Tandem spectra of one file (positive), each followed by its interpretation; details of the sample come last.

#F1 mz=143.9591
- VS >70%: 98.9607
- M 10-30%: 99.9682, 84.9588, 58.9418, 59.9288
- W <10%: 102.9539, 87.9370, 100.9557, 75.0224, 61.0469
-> Likely inorganic or metal-containing ion. Eluted at 803 s.

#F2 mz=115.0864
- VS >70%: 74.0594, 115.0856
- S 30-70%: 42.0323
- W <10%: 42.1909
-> Best ion formula, uncertain: C5H11N2O+. A better scan would help confirm this. Eluted at 769 s.
Peak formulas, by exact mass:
  42.0323: C2H4N+ loss of C3H7NO
  74.0594: C3H8NO+ loss of C2H3N
  115.0856: C5H11N2O+ precursor

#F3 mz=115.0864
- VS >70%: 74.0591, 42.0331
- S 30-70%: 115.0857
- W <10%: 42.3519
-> Best ion formula, uncertain: C5H11N2O+. A better scan would help confirm this. Eluted at 752 s.
Peak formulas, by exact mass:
  42.0331: C2H4N+ loss of C3H7NO
  74.0591: C3H8NO+ loss of C2H3N
  115.0857: C5H11N2O+ precursor

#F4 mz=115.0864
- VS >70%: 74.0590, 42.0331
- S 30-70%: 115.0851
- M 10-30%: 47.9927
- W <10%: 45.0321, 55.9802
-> Best ion formula, uncertain: C5H11N2O+. A better scan would help confirm this. Eluted at 778 s.
Peak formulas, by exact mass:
  42.0331: C2H4N+ loss of C3H7NO
  45.0321: C2H5O+ loss of C3H6N2
  74.0590: C3H8NO+ loss of C2H3N
  115.0851: C5H11N2O+ precursor

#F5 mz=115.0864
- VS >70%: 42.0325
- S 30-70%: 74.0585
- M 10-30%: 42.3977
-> Best ion formula, uncertain: C5H11N2O+. A better scan would help confirm this. Eluted at 789 s.
Peak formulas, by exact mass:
  42.0325: C2H4N+ loss of C3H7NO
  74.0585: C3H8NO+ loss of C2H3N

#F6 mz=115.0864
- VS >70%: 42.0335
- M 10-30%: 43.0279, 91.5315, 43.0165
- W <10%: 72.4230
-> Best ion formula, uncertain: C5H11N2O+. Eluted at 738 s.
Peak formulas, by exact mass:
  42.0335: C2H4N+ loss of C3H7NO
  43.0165: C2H3O+ loss of C3H8N2

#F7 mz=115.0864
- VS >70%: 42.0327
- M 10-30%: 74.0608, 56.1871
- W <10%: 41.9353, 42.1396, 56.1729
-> Best ion formula, uncertain: C5H11N2O+. A better scan would help confirm this. Eluted at 792 s.
Peak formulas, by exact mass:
  42.0327: C2H4N+ loss of C3H7NO
  74.0608: C3H8NO+ loss of C2H3N

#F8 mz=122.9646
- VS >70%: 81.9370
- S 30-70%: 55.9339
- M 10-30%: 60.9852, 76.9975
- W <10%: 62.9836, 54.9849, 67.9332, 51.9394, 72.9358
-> Likely inorganic or metal-containing ion. Eluted at 808 s.

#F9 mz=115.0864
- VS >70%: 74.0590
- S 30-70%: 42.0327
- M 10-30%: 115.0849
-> Composition C5H11N2O+; not identified further. A better scan would help confirm this. Eluted at 725 s.
Peak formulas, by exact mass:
  42.0327: C2H4N+ loss of C3H7NO
  74.0590: C3H8NO+ loss of C2H3N
  115.0849: C5H11N2O+ precursor

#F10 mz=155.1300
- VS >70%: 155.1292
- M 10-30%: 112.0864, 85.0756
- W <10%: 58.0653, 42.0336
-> Tentatively 1,3,6,8-tetrazatricyclo[4.3.1.13,8]undecane, C1CN2CN3CN1CN(C2)C3 or a related isomer (C7H14N4, [M+H]+). Eluted at 801 s.
Peak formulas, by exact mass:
  42.0336: C2H4N+ loss of C5H11N3
  58.0653: C3H8N+ loss of C4H7N3
  85.0756: C4H9N2+ loss of C3H6N2
  112.0864: C5H10N3+ loss of C2H5N
  155.1292: C7H15N4+ precursor
Ranked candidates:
  1,3,6,8-tetrazatricyclo[4.3.1.13,8]undecane, C1CN2CN3CN1CN(C2)C3 as [M+H]+: 0.39
  2-methyl-1,3,5,7-tetrazatricyclo[3.3.1.13,7]decane, CC1N2CN3CN(C2)CN1C3 as [M+H]+: 0.08
  1-methyl-3,5,7-triaza-1-azoniatricyclo[3.3.1.13,7]decane, C[N+]12CN3CN(CN(C3)C1)C2 as [M]+: 0.05
  something else: 0.48

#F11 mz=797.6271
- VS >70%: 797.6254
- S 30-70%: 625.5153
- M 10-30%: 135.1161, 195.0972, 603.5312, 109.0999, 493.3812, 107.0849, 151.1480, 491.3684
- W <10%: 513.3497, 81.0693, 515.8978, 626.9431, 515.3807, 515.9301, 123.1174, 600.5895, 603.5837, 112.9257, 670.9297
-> Best ion formula, uncertain: C48H86NaO7+. Eluted at 795 s.
Peak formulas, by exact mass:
  81.0693: C6H9+
  107.0849: C8H11+
  109.0999: C8H13+
  123.1174: C9H15+
  135.1161: C10H15+
  151.1480: C11H19+
  195.0972: C9H16NaO3+
  493.3812: C28H54NaO5+
  513.3497: C30H50NaO5+
  797.6254: C48H86NaO7+ precursor

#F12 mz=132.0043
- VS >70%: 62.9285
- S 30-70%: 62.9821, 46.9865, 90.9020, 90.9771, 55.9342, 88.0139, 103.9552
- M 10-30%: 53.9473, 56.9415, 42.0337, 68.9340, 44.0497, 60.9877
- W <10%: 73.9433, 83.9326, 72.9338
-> Likely inorganic or metal-containing ion. Eluted at 809 s.

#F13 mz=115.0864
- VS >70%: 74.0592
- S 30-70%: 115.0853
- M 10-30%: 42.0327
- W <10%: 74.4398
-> Best ion formula, uncertain: C5H11N2O+. A better scan would help confirm this. Eluted at 705 s.
Peak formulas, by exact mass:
  42.0327: C2H4N+ loss of C3H7NO
  74.0592: C3H8NO+ loss of C2H3N
  115.0853: C5H11N2O+ precursor

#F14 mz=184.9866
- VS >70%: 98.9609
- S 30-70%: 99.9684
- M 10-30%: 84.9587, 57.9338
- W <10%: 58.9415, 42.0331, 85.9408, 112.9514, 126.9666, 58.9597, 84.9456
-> Likely inorganic or metal-containing ion. Eluted at 803 s.

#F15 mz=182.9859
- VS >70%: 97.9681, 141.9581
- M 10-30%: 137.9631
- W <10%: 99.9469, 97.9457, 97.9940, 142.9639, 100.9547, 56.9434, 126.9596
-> Likely inorganic or metal-containing ion. Eluted at 805 s.

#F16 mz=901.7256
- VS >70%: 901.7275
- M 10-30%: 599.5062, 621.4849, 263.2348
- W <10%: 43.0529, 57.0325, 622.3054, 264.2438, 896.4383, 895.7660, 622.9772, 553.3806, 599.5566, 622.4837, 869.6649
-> Best ion formula, uncertain: C57H98NaO6+. Eluted at 739 s.
Peak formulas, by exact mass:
  43.0529: C3H7+
  57.0325: C3H5O+
  553.3806: C33H54NaO5+
  599.5062: C39H67O4+
  901.7275: C57H98NaO6+ precursor

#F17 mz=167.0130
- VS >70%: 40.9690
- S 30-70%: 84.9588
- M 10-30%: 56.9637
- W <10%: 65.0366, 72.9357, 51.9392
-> Likely inorganic or metal-containing ion. Eluted at 803 s.

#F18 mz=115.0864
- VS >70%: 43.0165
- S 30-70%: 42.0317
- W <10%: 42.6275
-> Best ion formula, uncertain: C5H11N2O+. A better scan would help confirm this. Eluted at 760 s.
Peak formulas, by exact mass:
  43.0165: C2H3O+ loss of C3H8N2
Ranked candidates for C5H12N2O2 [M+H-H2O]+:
  Ornithine, NCCCC(N)C(=O)O: 0.11
  something else: 0.89

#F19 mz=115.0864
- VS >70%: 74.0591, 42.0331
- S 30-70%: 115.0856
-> Best ion formula, uncertain: C5H11N2O+. A better scan would help confirm this. Eluted at 800 s.
Peak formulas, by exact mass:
  42.0331: C2H4N+ loss of C3H7NO
  74.0591: C3H8NO+ loss of C2H3N
  115.0856: C5H11N2O+ precursor

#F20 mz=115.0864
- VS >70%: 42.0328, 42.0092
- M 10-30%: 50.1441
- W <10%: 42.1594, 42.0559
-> Best ion formula, uncertain: C5H11N2O+. A better scan would help confirm this. Eluted at 772 s.
Peak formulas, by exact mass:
  42.0328: C2H4N+ loss of C3H7NO
Ranked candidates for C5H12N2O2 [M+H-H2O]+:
  Ornithine, NCCCC(N)C(=O)O: 0.11
  something else: 0.89

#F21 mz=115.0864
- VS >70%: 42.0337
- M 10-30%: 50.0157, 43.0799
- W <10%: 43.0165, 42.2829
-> Best ion formula, uncertain: C5H11N2O+. Eluted at 756 s.
Peak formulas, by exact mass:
  42.0337: C2H4N+ loss of C3H7NO
  43.0165: C2H3O+ loss of C3H8N2
Ranked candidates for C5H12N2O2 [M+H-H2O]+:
  Ornithine, NCCCC(N)C(=O)O: 0.27
  something else: 0.73

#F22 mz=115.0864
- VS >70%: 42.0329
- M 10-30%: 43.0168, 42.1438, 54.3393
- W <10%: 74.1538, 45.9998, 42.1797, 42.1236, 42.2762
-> C5H11N2O+; most likely C5H10N2O as [M+H]+. No structure assigned. Eluted at 769 s.
Peak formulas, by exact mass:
  42.0329: C2H4N+ loss of C3H7NO
  43.0168: C2H3O+ loss of C3H8N2
Ranked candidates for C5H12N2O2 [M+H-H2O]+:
  Ornithine, NCCCC(N)C(=O)O: 0.14
  something else: 0.86

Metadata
Organisms in the study include: Aspergillus parvulus, Aspergillus christenseniae, Talaromyces islandicus, Penicillium cf. griseofulvum
Instrument: 6545 Q-TOF LC/MS
Study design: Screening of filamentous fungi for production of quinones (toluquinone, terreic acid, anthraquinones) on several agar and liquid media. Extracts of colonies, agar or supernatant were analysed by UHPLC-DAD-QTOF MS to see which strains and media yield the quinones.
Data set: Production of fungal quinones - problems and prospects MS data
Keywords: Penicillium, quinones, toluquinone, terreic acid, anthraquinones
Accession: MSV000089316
